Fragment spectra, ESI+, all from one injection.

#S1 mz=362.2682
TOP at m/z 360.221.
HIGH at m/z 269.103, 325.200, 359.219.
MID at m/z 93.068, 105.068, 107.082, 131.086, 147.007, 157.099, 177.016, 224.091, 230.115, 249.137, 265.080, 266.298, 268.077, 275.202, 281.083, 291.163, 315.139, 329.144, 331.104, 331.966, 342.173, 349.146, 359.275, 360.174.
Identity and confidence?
Tentative composition C22H36NO3+. Elutes at 304 s.

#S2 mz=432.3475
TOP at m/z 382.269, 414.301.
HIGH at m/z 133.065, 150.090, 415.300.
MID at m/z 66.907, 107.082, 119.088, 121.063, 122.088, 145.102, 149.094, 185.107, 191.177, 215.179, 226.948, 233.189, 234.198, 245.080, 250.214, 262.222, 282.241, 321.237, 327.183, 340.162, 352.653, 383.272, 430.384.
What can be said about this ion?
Tentative composition C27H46NO3+. Much of the strong signal is not assigned to this ion. Elutes at 415 s.

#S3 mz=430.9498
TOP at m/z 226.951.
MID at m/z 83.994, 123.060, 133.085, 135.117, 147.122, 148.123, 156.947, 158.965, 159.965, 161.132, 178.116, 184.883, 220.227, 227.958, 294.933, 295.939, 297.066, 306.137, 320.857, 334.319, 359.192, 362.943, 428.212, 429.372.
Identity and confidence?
Reads as inorganic or metal-containing ion. A better scan would help confirm this. Elutes at 627 s.

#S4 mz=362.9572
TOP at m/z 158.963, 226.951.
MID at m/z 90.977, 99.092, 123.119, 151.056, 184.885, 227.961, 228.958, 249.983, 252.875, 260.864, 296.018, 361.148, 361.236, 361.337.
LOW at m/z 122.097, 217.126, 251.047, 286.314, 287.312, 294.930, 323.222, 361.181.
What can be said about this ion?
Reads as inorganic or metal-containing ion. Elutes at 645 s.

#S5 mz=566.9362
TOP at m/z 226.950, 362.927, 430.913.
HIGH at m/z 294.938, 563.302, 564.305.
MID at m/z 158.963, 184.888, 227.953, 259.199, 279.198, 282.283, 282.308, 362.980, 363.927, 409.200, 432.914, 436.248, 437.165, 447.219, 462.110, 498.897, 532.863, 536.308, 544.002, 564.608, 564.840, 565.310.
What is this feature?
Reads as inorganic or metal-containing ion. A better scan would help confirm this. Elutes at 654 s.

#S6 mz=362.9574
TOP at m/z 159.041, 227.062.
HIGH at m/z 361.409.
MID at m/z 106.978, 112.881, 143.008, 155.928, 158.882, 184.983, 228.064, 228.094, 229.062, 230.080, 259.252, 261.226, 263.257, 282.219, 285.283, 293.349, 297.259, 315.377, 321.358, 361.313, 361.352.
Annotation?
Reads as inorganic or metal-containing ion. A better scan would help confirm this. Elutes at 678 s.

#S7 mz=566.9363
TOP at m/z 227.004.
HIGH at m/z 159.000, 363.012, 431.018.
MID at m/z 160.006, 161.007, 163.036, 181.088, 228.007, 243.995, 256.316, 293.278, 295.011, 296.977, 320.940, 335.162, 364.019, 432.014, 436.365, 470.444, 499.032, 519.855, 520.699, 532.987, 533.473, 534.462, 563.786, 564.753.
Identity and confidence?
Reads as inorganic or metal-containing ion. A better scan would help confirm this. Elutes at 687 s.

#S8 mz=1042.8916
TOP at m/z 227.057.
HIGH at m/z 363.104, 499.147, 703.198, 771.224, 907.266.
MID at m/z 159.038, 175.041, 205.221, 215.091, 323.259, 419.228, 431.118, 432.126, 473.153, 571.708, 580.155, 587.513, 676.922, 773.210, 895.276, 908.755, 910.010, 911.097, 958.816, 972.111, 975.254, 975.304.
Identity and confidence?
Tentative composition C63H121NNaO8+. This ion alone may not settle the call. Elutes at 704 s.

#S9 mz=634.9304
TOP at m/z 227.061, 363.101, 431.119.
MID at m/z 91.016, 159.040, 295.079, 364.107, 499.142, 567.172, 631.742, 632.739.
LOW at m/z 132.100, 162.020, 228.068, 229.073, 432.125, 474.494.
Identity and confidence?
Reads as inorganic or metal-containing ion. A better scan would help confirm this. Elutes at 713 s.

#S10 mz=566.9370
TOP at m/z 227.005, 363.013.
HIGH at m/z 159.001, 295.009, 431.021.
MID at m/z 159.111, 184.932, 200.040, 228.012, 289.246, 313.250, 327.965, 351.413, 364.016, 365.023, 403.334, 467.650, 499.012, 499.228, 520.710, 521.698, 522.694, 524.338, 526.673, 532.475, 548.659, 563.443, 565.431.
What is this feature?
Reads as inorganic or metal-containing ion. A better scan would help confirm this. Elutes at 717 s.

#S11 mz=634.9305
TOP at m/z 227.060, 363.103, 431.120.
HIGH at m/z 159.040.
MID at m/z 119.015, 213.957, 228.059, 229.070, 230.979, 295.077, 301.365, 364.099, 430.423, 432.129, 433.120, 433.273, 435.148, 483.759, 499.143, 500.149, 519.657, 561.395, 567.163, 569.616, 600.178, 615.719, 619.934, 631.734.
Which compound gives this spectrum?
Reads as inorganic or metal-containing ion. A better scan would help confirm this. Elutes at 743 s.

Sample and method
Species: Cyanobacteria
Mass spectrometer: maXis
Preparation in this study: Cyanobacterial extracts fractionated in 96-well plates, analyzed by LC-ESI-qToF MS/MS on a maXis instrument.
Method: LC-ESI-qToF MS/MS, maXis
Data set: Cyanobacteria
Repository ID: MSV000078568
